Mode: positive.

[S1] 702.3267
71.0859 0.035; 85.1013 0.022; 87.0442 0.044 (C4H7O2+); 89.0598 0.140; 105.0335 0.240 (C7H5O+); 121.0648 0.023; 133.0859 0.068; 163.0754 1.000 (C10H11O2+); 164.0788 0.085; 177.1122 0.022
Which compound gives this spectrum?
[2M+NH4]+ of C20H22O5; best candidate, uncertain: Di(propylene glycol) dibenzoate, CC(COCC(C)OC(=O)c1ccccc1)OC(=O)c1ccccc1. Likely class: Benzene and substituted derivatives. This ion alone may not settle the call. Confidence 0.57. RT = 4.3 min

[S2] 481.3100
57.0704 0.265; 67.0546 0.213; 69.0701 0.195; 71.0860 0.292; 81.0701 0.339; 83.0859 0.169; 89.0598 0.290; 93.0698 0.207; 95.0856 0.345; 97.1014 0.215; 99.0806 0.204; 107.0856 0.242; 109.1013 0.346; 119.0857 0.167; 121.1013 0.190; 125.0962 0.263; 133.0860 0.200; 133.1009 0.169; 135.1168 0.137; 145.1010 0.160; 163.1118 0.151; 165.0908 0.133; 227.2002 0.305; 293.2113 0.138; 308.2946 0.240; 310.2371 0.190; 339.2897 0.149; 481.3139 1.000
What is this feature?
A weak lead: LPE 18:1, C23H46NO7P, [M+H]+. The selected precursor is its M+1 isotope peak. Confidence 0.58. RT = 4.1 min

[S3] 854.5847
57.0704 0.135 (C4H9+); 71.0859 0.305 (C5H11+); 73.0652 0.042 (C4H9O+); 85.1014 0.178 (C6H13+); 87.0443 0.331 (C4H7O2+); 89.0599 1.000 (C4H9O2+); 90.0632 0.029; 91.0543 0.022; 117.0910 0.030; 121.0649 0.118 (C8H9O+); 131.0704 0.094 (C6H11O3+); 133.0861 0.562 (C6H13O3+); 134.0894 0.029; 135.0805 0.034; 147.0806 0.079 (C10H11O+); 149.0964 0.051 (C10H13O+); 163.1120 0.033; 165.0914 0.045 (C10H13O2+); 175.0972 0.048 (C8H15O4+); 177.1125 0.131 (C8H17O4+); 193.1227 0.022; 247.2059 0.172 (C17H27O+); 248.2092 0.026; 273.2213 0.023; 291.2317 0.177 (C19H31O2+); 292.2353 0.026; 335.2579 0.021; 447.3471 0.042 (C28H47O4+)
Which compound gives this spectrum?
Tentatively CCCCCCCCCc1ccc(OCCOCCOCCOCCOCCOCCOCCOCCOCCOCCOCCOCCOCCOCCO)cc1 or a related isomer (C43H80O15, [M+NH4]+). Likely class: Phenol ethers. Confidence 0.52. RT = 4.4 min.
Candidates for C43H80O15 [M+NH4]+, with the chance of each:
CCCCCCCCCc1ccc(OCCOCCOCCOCCOCCOCCOCCOCCOCCOCCOCCOCCOCCOCCO)cc1: 0.33
CCC(C)CCC(CC)c1ccc(OCCOCCOCCOCCOCCOCCOCCOCCOCCOCCOCCOCCOCCOCCO)cc1: 0.06
CCCCCCC(C)(C)c1ccc(OCCOCCOCCOCCOCCOCCOCCOCCOCCOCCOCCOCCOCCOCCO)cc1: 0.04
not listed: 0.57

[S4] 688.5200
57.0704 0.421 (C4H9+); 69.0702 0.042 (C5H9+); 71.0859 0.353 (C5H11+); 73.0651 0.076 (C4H9O+); 83.0857 0.032; 85.1013 0.284 (C6H13+); 87.0442 0.109 (C4H7O2+); 89.0598 1.000 (C4H9O2+); 90.0631 0.036; 97.1013 0.058 (C7H13+); 99.1169 0.059 (C7H15+); 111.1168 0.053 (C8H15+); 113.1324 0.024; 117.0910 0.091 (C6H13O2+); 131.0703 0.033; 133.0860 0.611 (C6H13O3+); 134.0893 0.029; 161.1172 0.021; 177.1122 0.183 (C8H17O4+); 221.1385 0.034; 257.2474 0.020; 301.2735 0.023; 447.3468 0.046
Which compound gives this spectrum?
Tentatively CCCCCCCCCCCCOCCOCCOCCOCCOCCOCCOCCOCCOCCOCCOCCO or a related isomer (C34H70O12, [M+NH4]+). Likely class: Organooxygen compounds. Confidence 0.57. RT = 4.3 min.
Candidates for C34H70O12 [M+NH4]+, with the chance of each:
CCCCCCCCCCCCOCCOCCOCCOCCOCCOCCOCCOCCOCCOCCOCCO: 0.57
not listed: 0.43

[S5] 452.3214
55.0548 0.070 (C4H7+); 57.0704 0.157 (C4H9+ from *CCCC); 73.0651 0.044 (C4H9O+ from *OCCCC); 83.0857 0.044 (C6H11+); 89.0598 1.000 (C4H9O2+); 90.0630 0.041; 101.0962 0.141 (C6H13O+ from *CCOCCCC); 107.0703 0.229 (C4H11O3+); 111.0441 0.153 (C6H7O2+); 129.0546 0.022; 145.1224 0.730 (C8H17O2+ from *CCOCCOCCCC); 146.1257 0.065; 155.0704 0.969 (C8H11O3+); 156.0737 0.083; 157.0860 0.185 (C8H13O3+); 163.1330 0.987 (C8H19O3+ from *OCCOCCOCCCC); 164.1364 0.073; 173.0810 0.167 (C8H13O4+); 217.1073 0.338 (C10H17O5+); 218.1109 0.038; 255.1591 0.225; 256.1623 0.032; 261.1330 0.089; 273.1695 0.102; 317.1957 0.429; 318.1990 0.073
Which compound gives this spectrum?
[M+NH4]+ of C22H42O8, probably Bis[2-(2-butoxyethoxy)ethyl] hexandioate, CCCCOCCOCCOC(=O)CCCCC(=O)OCCOCCOCCCC. Confidence 0.71. RT = 4.2 min.
Candidates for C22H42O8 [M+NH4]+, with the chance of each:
Bis[2-(2-butoxyethoxy)ethyl] hexandioate, CCCCOCCOCCOC(=O)CCCCC(=O)OCCOCCOCCCC: 0.71
bis[2-(2-butoxyethoxy)ethyl] 2-propylpropanedioate, CCCCOCCOCCOC(=O)C(CCC)C(=O)OCCOCCOCCCC: 0.03
not listed: 0.26

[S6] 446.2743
55.0548 0.122 (C4H7+); 57.0341 0.106 (C3H5O+); 57.0704 0.289 (C4H9+); 59.0497 1.000 (C3H7O+); 67.0548 0.103 (C5H7+); 69.0703 0.470 (C5H9+); 71.0859 0.212 (C5H11+); 81.0702 0.226 (C6H9+); 83.0857 0.305 (C6H11+); 85.1015 0.115 (C6H13+); 87.0443 0.188 (C4H7O2+); 89.0599 0.894 (C4H9O2+); 95.0856 0.247 (C7H11+); 97.1014 0.351 (C7H13+); 99.0808 0.120 (C6H11O+); 107.0856 0.105 (C8H11+); 109.1014 0.228 (C8H13+); 111.1170 0.277 (C8H15+); 117.0912 0.198 (C6H13O2+); 119.0855 0.099 (C9H11+); 125.0964 0.133 (C8H13O+); 125.1326 0.102 (C9H17+); 133.0861 0.542 (C6H13O3+); 135.1170 0.101 (C10H15+); 163.0758 0.149 (C10H11O2+); 177.1127 0.164 (C8H17O4+); 187.0235 0.106 (C7H7O6+); 293.2101 0.118 (C18H29O3+)
Best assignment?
Tentative composition C22H40NO8+. Confidence 0.68. RT = 4.4 min

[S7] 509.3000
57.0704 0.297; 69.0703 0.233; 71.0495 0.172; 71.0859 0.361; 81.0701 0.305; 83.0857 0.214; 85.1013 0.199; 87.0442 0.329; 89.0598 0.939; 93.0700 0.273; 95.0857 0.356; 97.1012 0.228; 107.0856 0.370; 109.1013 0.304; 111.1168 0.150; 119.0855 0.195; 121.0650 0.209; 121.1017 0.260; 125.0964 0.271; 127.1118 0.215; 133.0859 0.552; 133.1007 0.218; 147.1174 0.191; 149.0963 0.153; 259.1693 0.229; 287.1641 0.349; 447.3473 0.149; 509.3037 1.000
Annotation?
Fragments with one fitting formula: 147.1174 C11H15+, 133.1007 C10H13+, 125.0964 C8H13O+, 121.1017 C9H13+, 119.0855 C9H11+, 111.1168 C8H15+, 109.1013 C8H13+, 107.0856 C8H11+, 97.1012 C7H13+, 95.0857 C7H11+, 93.0700 C7H9+, 89.0598 C4H9O2+, 87.0442 C4H7O2+, 85.1013 C6H13+, 83.0857 C6H11+, 81.0701 C6H9+, 71.0859 C5H11+, 71.0495 C4H7O+, 69.0703 C5H9+, 57.0704 C4H9+. Often a marker: 89.0598 (polyethylene glycol unit); isomers are possible. No confident formula. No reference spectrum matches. RT = 4.2 min

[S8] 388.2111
57.0704 0.107 (C4H9+); 60.0449 0.100; 67.0546 0.107 (C5H7+); 69.0702 0.136 (C5H9+); 71.0859 0.136 (C5H11+); 81.0701 0.287 (C6H9+); 83.0858 0.096 (C6H11+); 89.0598 0.093; 93.0700 0.119 (C7H9+); 95.0856 0.304 (C7H11+); 97.1012 0.107 (C7H13+); 99.0804 0.118 (C6H11O+); 105.0336 0.236 (C7H5O+); 106.0499 0.147; 107.0856 0.117 (C8H11+); 109.1013 0.210 (C8H13+); 121.1013 0.107 (C9H13+); 123.1169 0.108 (C9H15+); 135.1168 0.120 (C10H15+); 137.1324 0.074 (C10H17+); 149.1328 0.074 (C11H17+); 163.0755 1.000 (C10H11O2+); 164.0786 0.114; 183.1380 0.128 (C11H19O2+); 261.2213 0.139; 279.2314 0.142; 353.2688 0.328; 354.2710 0.104
What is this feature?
Ion formula C22H30NO5+; adduct and structure open. This scan alone may not settle the call. Confidence 0.96. RT = 4.2 min

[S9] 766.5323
57.0704 0.149 (C4H9+); 71.0859 0.327 (C5H11+); 73.0651 0.035; 85.1014 0.189 (C6H13+); 87.0443 0.290 (C4H7O2+); 89.0599 1.000 (C4H9O2+); 90.0632 0.036; 121.0649 0.127 (C8H9O+); 131.0704 0.087 (C6H11O3+); 133.0861 0.572 (C6H13O3+); 134.0893 0.031; 135.0804 0.034; 147.0806 0.096 (C10H11O+); 149.0964 0.053 (C10H13O+); 163.1121 0.033; 165.0912 0.059 (C10H13O2+); 175.0970 0.045 (C8H15O4+); 177.1125 0.139 (C8H17O4+); 191.1068 0.028; 193.1226 0.026; 247.2059 0.165 (C17H27O+); 248.2088 0.030; 273.2212 0.023; 283.0191 0.029; 291.2317 0.195 (C19H31O2+); 292.2356 0.031; 335.2576 0.026; 447.3476 0.047
What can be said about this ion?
Tentatively CCCCCCCCCc1ccc(OCCOCCOCCOCCOCCOCCOCCOCCOCCOCCOCCOCCO)cc1 or a related isomer (C39H72O13, [M+NH4]+). Confidence 0.52. RT = 4.4 min.
Candidates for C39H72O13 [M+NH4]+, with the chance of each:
CCCCCCCCCc1ccc(OCCOCCOCCOCCOCCOCCOCCOCCOCCOCCOCCOCCO)cc1: 0.33
CCCCCCC(C)(C)c1ccc(OCCOCCOCCOCCOCCOCCOCCOCCOCCOCCOCCOCCO)cc1: 0.04
not listed: 0.63

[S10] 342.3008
55.0547 0.037; 57.0704 0.082 (C4H9+); 67.0546 0.079 (C5H7+); 69.0703 0.077 (C5H9+); 71.0858 0.080 (C5H11+); 81.0701 0.148 (C6H9+); 83.0858 0.094 (C6H11+); 91.0541 0.039; 93.0699 0.070 (C7H9+); 95.0857 0.174 (C7H11+); 97.0648 0.037; 97.1013 0.081 (C7H13+); 99.0805 0.037; 105.0336 0.712 (C7H5O+); 107.0854 0.071 (C8H11+); 109.1014 0.111 (C8H13+); 119.0857 0.056 (C9H11+); 121.1011 0.080 (C9H13+); 123.1168 0.063 (C9H15+); 125.0961 0.055 (C8H13O+); 133.1012 0.054 (C10H13+); 135.1167 0.058 (C10H15+); 155.1065 0.051 (C9H15O2+); 163.0755 1.000; 213.0755 0.068; 279.2324 0.063 (C18H31O2+); 307.2630 0.046 (C20H35O2+); 323.1951 0.051
Best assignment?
Ion formula C20H40NO3+; adduct and structure open. Confidence 1.00. RT = 4.2 min

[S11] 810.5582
57.0704 0.145 (C4H9+); 71.0859 0.323 (C5H11+); 73.0652 0.037; 85.1014 0.199 (C6H13+); 87.0443 0.312 (C4H7O2+); 89.0599 1.000 (C4H9O2+); 90.0631 0.033; 117.0912 0.027; 121.0649 0.118 (C8H9O+); 131.0704 0.096 (C6H11O3+); 133.0861 0.574 (C6H13O3+); 134.0896 0.030; 135.0806 0.025; 147.0806 0.093 (C10H11O+); 149.0963 0.056 (C10H13O+); 163.1121 0.033; 165.0912 0.054 (C10H13O2+); 175.0970 0.049 (C8H15O4+); 177.1125 0.148 (C8H17O4+); 184.0737 0.082; 191.1072 0.027; 193.1227 0.026; 221.1382 0.023; 247.2058 0.155 (C17H27O+); 273.2213 0.027; 291.2317 0.171 (C19H31O2+); 292.2347 0.031; 447.3470 0.048
Identity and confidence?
Tentatively CCCCCCCCCc1ccc(OCCOCCOCCOCCOCCOCCOCCOCCOCCOCCOCCOCCOCCO)cc1 or a related isomer (C41H76O14, [M+NH4]+). Confidence 0.52. RT = 4.4 min.
Candidates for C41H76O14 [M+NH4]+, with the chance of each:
CCCCCCCCCc1ccc(OCCOCCOCCOCCOCCOCCOCCOCCOCCOCCOCCOCCOCCO)cc1: 0.23
CCCCCCC(C)(C)c1ccc(OCCOCCOCCOCCOCCOCCOCCOCCOCCOCCOCCOCCOCCO)cc1: 0.05
CCC(C)CCC(CC)c1ccc(OCCOCCOCCOCCOCCOCCOCCOCCOCCOCCOCCOCCOCCO)cc1: 0.05
CCCCCC(C)(CC)c1ccc(OCCOCCOCCOCCOCCOCCOCCOCCOCCOCCOCCOCCOCCO)cc1: 0.03
not listed: 0.64

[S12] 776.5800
57.0704 0.408 (C4H9+); 69.0703 0.046 (C5H9+); 71.0859 0.343 (C5H11+); 73.0651 0.091 (C4H9O+); 83.0856 0.027; 85.1014 0.259 (C6H13+); 87.0442 0.151 (C4H7O2+); 89.0598 1.000 (C4H9O2+); 90.0631 0.036; 97.1013 0.045 (C7H13+); 99.1169 0.049 (C7H15+); 101.0598 0.036; 111.1169 0.047 (C8H15+); 113.1324 0.023; 117.0910 0.102 (C6H13O2+); 131.0705 0.039; 133.0860 0.562 (C6H13O3+); 134.0895 0.030; 161.1175 0.021; 175.0967 0.022; 177.1123 0.170 (C8H17O4+); 221.1386 0.027; 301.2729 0.024; 447.3466 0.047
Which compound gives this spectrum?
Ion C38H82NO14+, likely [M+NH4]+ of C38H78O14; structure open. Likely class: Organooxygen compounds. Confidence 0.85. RT = 4.4 min.
Candidates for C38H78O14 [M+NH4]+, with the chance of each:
CCCCCCCCCCCCOCCOCCOCCOCCOCCOCCOCCOCCOCCOCCOCCOCCOCCO: 0.30
not listed: 0.70

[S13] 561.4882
55.0548 0.093 (C4H7+); 57.0704 0.181 (C4H9+); 67.0546 0.317 (C5H7+); 69.0702 0.208 (C5H9+); 71.0859 0.211 (C5H11+); 81.0701 0.468 (C6H9+); 83.0857 0.179 (C6H11+); 85.1013 0.124 (C6H13+); 87.0442 0.136 (C4H7O2+); 89.0598 0.424; 93.0700 0.138 (C7H9+); 95.0856 0.488 (C7H11+); 97.1012 0.162 (C7H13+); 105.0335 0.370 (C7H5O+); 107.0855 0.120 (C8H11+); 109.1012 0.263 (C8H13+); 119.0856 0.082 (C9H11+); 121.0648 0.116 (C8H9O+); 121.1012 0.127 (C9H13+); 123.1168 0.130 (C9H15+); 133.0859 0.206; 135.1168 0.110 (C10H15+); 149.0598 0.833 (C9H9O2+); 159.1170 0.073 (C12H15+); 163.0754 1.000 (C10H11O2+); 193.0860 0.141 (C11H13O3+); 307.2626 0.079 (C20H35O2+); 561.4859 0.606 (C36H65O4+ (precursor))
Annotation?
Tentative composition C36H65O4+. Confidence 0.56. RT = 4.4 min

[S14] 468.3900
55.0548 0.025; 57.0704 0.482 (C4H9+); 69.0703 0.069 (C5H9+); 71.0859 0.400 (C5H11+); 73.0651 0.037; 83.0857 0.057 (C6H11+); 85.1014 0.340 (C6H13+); 87.0442 0.030; 89.0599 1.000; 90.0631 0.038; 97.1013 0.092 (C7H13+); 99.1169 0.065 (C7H15+); 111.1170 0.060 (C8H15+); 113.1326 0.027; 117.0911 0.026; 133.0860 0.606; 134.0894 0.036; 149.0599 0.035; 177.1123 0.187; 195.1228 0.026; 239.1490 0.029; 257.2475 0.035; 283.1749 0.174 (C12H27O7+); 284.1786 0.026; 301.2731 0.022; 447.3465 0.027; 451.3636 0.172 (C24H51O7+); 452.3668 0.055
What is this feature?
Tentatively Hexaethylene glycol monododecyl ether, CCCCCCCCCCCCOCCOCCOCCOCCOCCOCCO or a related isomer (C24H50O7, [M+NH4]+). Likely class: Organooxygen compounds. Confidence 0.57. RT = 4.4 min.
Candidates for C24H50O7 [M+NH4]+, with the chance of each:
Hexaethylene glycol monododecyl ether, CCCCCCCCCCCCOCCOCCOCCOCCOCCOCCO: 0.57
not listed: 0.43

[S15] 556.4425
57.0705 0.446 (C4H9+); 69.0703 0.041 (C5H9+); 71.0859 0.390 (C5H11+); 73.0652 0.055 (C4H9O+); 83.0858 0.034; 85.1014 0.307 (C6H13+); 87.0443 0.070 (C4H7O2+); 89.0599 1.000 (C4H9O2+); 90.0632 0.039; 97.1013 0.058 (C7H13+); 99.1170 0.064 (C7H15+); 111.1170 0.059 (C8H15+); 113.1326 0.028; 117.0911 0.054 (C6H13O2+); 131.0705 0.020; 133.0861 0.612 (C6H13O3+); 134.0893 0.036; 177.1124 0.183 (C8H17O4+); 221.1388 0.036; 257.2479 0.027; 283.1752 0.021; 301.2737 0.034; 371.2280 0.051 (C16H35O9+); 447.3484 0.029; 539.4155 0.051 (C28H59O9+)
What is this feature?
Likely Octaethylene glycol monododecyl ether, CCCCCCCCCCCCOCCOCCOCCOCCOCCOCCOCCOCCO or a close isomer (C28H58O9, [M+NH4]+). Likely class: Organooxygen compounds. Confidence 0.74. RT = 4.4 min.
Candidates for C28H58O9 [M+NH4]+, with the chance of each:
Octaethylene glycol monododecyl ether, CCCCCCCCCCCCOCCOCCOCCOCCOCCOCCOCCOCCO: 0.74
not listed: 0.26

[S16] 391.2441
57.0704 0.129 (C4H9+); 67.0548 0.034; 69.0702 0.030; 71.0859 0.179 (C5H11+); 81.0702 0.046 (C6H9+); 83.0857 0.026; 95.0858 0.052 (C7H11+); 97.1014 0.025; 99.0807 0.026; 107.0856 0.028; 109.1013 0.056 (C8H13+); 121.1012 0.028; 123.1169 0.023; 133.1015 0.030; 149.0236 1.000 (C8H5O3+); 149.0602 0.027; 150.0268 0.077; 163.0750 0.024; 167.0342 0.109 (C8H7O4+); 245.2263 0.022; 333.1517 0.025; 391.2458 0.785 (C21H36NaO5+ (precursor))
Best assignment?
Ion C21H36NaO5+, likely [M+Na]+ of C21H36O5; structure open. This scan alone may not settle the call. Confidence 0.88. RT = 4.1 min

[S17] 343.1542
105.0336 0.673 (C7H5O+); 106.0369 0.052; 163.0755 1.000 (C10H11O2+); 164.0789 0.112
Which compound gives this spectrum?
[M+H]+ of C20H22O5; best candidate, uncertain: Di(propylene glycol) dibenzoate, CC(COCC(C)OC(=O)c1ccccc1)OC(=O)c1ccccc1. Likely class: Benzene and substituted derivatives. Confidence 0.61. RT = 4.4 min.
Candidates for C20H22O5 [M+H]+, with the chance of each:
Di(propylene glycol) dibenzoate, CC(COCC(C)OC(=O)c1ccccc1)OC(=O)c1ccccc1: 0.61
2-(2-benzoyloxypropoxy)propyl benzoate, CC(COC(=O)c1ccccc1)OCC(C)OC(=O)c1ccccc1: 0.11
3-(3-benzoyloxypropoxy)propyl benzoate, O=C(OCCCOCCCOC(=O)c1ccccc1)c1ccccc1: 0.10
2-(1-benzoyloxypropan-2-yloxy)propyl benzoate, CC(COC(=O)c1ccccc1)OC(C)COC(=O)c1ccccc1: 0.09
not listed: 0.09

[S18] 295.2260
55.0547 0.161 (C4H7+); 67.0546 0.488 (C5H7+); 69.0702 0.406 (C5H9+); 71.0858 0.351 (C5H11+); 79.0544 0.353 (C6H7+); 81.0337 0.364 (C5H5O+); 81.0701 0.527 (C6H9+); 83.0857 0.171 (C6H11+); 91.0543 0.207 (C7H7+); 93.0699 0.552 (C7H9+); 95.0491 0.398 (C6H7O+); 95.0855 0.335 (C7H11+); 99.0805 0.289 (C6H11O+); 105.0699 0.260 (C8H9+); 107.0855 0.388 (C8H11+); 109.1012 0.275 (C8H13+); 119.0855 0.202 (C9H11+); 121.1012 0.215 (C9H13+); 125.0961 0.170 (C8H13O+); 133.1012 0.299 (C10H13+); 135.1167 0.214 (C10H15+); 147.1168 0.271 (C11H15+); 149.1325 0.174 (C11H17+); 151.1118 0.818 (C10H15O+); 161.1326 0.287 (C12H17+); 179.1431 0.213 (C12H19O+); 277.2158 1.000 (C18H29O2+); 278.2190 0.234
Identity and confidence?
A weak lead: FA 18:3;O, C18H30O3, [M+H]+. Confidence 0.56. RT = 4.3 min

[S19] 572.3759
57.0704 0.271 (C4H9+); 59.0496 0.468 (C3H7O+); 67.0546 0.165 (C5H7+); 71.0859 0.432 (C5H11+); 73.0288 0.255 (C3H5O2+); 81.0701 0.243 (C6H9+); 85.1015 0.161 (C6H13+); 87.0443 0.333 (C4H7O2+); 89.0598 1.000 (C4H9O2+); 93.0699 0.277 (C7H9+); 95.0857 0.233 (C7H11+); 97.1013 0.298 (C7H13+); 107.0855 0.244 (C8H11+); 109.0650 0.167 (C7H9O+); 109.1012 0.396 (C8H13+); 121.0649 0.216 (C8H9O+); 121.1011 0.162 (C9H13+); 123.0803 0.204 (C8H11O+); 125.0962 0.525 (C8H13O+); 127.1117 0.228 (C8H15O+); 133.0861 0.531 (C6H13O3+); 133.1011 0.170 (C10H13+); 177.1132 0.165 (C8H17O4+); 189.1126 0.223 (C9H17O4+); 227.1280 0.345 (C12H19O4+); 245.1362 0.181; 275.2003 0.191 (C18H27O2+); 293.2101 0.171 (C18H29O3+)
What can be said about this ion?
Tentative composition C30H54NO9+. This spectrum alone may not be enough to confirm it. Confidence 0.60. RT = 4.2 min

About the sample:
Species: Homo sapiens
MS platform: Q Exactive
Material: feces
Time: day 1
Extract: ethanol-water (9:1)
Method: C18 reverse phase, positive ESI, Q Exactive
